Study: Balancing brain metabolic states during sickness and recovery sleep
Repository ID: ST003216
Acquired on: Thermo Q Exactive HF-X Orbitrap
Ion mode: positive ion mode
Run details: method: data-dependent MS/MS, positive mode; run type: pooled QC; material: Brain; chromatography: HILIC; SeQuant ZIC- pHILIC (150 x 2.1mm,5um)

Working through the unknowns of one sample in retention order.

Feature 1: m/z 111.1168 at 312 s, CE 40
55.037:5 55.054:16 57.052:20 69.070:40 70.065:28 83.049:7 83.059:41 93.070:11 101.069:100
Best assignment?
Mass differences fit C3H6 to 69.070. By mass alone: 69.070 C5H9+, 55.054 C4H7+. No formula scored well. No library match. The spectrum may be mixed.

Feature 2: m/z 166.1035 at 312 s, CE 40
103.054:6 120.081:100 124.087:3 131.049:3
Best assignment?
No formula scored well. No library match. The spectrum may be mixed.

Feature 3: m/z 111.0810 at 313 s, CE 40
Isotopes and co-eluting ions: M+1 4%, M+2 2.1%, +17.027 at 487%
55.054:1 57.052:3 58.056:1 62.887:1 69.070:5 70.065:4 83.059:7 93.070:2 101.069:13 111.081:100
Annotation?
Mass differences fit H2O to 93.070, C2H2O to 69.070. By mass alone: 93.070 C7H9+, 70.065 C4H8N+, 69.070 C5H9+, 55.054 C4H7+. Commonly read as 70.065 (proline immonium), though other structures fit. No formula scored well. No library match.
